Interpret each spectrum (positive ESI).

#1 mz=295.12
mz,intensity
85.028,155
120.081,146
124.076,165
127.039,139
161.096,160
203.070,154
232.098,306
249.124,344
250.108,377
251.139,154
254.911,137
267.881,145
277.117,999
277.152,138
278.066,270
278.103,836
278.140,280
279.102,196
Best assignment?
Fragments with one fitting formula: 85.028 C4H5O2+. tR 1.7 min.

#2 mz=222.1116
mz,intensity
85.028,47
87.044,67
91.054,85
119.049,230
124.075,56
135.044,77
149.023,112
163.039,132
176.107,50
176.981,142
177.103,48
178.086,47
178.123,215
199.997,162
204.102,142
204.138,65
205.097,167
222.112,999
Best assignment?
Fragments with one fitting formula: 91.054 C7H7+, 87.044 C4H7O2+, 85.028 C4H5O2+. tR 1.5 min.

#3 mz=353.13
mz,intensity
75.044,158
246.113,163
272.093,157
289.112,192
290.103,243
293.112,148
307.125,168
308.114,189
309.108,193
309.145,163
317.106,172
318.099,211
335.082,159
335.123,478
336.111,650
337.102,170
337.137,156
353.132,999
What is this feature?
Fragments with one fitting formula: 75.044 C3H7O2+. tR 1.6 min.

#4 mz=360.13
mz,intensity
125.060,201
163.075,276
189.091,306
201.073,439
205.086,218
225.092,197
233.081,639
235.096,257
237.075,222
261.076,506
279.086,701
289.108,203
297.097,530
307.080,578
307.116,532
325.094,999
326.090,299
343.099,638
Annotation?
Unassigned. tR 1.7 min.

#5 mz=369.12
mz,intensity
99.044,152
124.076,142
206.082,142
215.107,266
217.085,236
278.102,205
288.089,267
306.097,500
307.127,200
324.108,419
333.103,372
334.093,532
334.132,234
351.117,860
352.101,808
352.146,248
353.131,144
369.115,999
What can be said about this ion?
Likely metal adduct ion. Estimated probability 0.52. tR 1.6 min.

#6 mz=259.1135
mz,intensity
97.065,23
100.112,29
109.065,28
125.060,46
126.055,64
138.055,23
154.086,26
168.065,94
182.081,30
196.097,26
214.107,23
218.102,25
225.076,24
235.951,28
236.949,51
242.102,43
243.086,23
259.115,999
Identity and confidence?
Fragments with one fitting formula: 100.112 C6H14N+. tR 1.7 min.

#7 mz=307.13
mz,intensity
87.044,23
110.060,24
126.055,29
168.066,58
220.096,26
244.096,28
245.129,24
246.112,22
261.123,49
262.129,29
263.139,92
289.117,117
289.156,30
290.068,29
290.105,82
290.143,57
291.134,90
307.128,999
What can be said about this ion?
Fragments with one fitting formula: 87.044 C4H7O2+. tR 1.7 min.

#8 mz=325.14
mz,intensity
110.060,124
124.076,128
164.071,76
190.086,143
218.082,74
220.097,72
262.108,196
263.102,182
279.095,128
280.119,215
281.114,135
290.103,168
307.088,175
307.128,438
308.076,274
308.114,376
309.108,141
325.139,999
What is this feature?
Unknown. tR 1.7 min.

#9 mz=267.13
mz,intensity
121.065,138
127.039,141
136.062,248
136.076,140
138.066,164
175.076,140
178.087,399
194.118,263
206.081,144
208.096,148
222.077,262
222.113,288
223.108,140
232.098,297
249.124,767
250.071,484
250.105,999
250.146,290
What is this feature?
Reads as calcium adduct ion (CaC10H27O3S+). Estimated probability 0.57. tR 1.6 min.

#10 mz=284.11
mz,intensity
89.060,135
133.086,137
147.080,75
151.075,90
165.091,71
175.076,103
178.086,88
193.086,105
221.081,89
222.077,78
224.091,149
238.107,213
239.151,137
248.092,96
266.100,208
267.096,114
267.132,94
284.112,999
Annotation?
Fragments with one fitting formula: 89.060 C4H9O2+. tR 1.6 min.

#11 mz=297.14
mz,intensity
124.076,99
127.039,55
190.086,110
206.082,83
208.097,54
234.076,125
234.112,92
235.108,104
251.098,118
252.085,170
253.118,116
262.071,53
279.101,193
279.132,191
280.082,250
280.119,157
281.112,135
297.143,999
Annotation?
Not annotated. tR 1.7 min.

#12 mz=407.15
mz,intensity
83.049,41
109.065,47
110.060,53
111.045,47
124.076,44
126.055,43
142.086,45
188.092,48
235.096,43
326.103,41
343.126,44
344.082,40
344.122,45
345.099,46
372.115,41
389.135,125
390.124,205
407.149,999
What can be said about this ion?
No confident match or formula. tR 1.6 min.

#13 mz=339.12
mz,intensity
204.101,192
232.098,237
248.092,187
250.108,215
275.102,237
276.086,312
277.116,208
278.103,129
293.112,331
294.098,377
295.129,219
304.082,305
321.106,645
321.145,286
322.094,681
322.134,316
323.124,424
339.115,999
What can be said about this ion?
No confident match or formula. tR 1.6 min.

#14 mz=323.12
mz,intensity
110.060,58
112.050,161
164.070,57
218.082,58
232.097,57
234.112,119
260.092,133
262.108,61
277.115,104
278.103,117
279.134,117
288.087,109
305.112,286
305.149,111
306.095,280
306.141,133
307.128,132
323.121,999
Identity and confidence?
Not annotated. tR 1.7 min.

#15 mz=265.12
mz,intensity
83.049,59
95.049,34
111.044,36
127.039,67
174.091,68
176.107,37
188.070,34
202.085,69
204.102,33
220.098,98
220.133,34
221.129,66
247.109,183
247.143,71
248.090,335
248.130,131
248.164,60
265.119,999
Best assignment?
Reads as calcium adduct ion (CaC10H22N2O2Na+). Estimated probability 0.61. tR 1.7 min.

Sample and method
Source given for the study: environmental samples
Acquired on: Q Exactive
Preparation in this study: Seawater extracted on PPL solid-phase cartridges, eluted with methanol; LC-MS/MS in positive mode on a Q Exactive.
Material: seawater dissolved organic matter
Method: positive mode
Extract: PPL solid-phase extraction
Project: Marine DOM Hawaii K-Bay Survey
MassIVE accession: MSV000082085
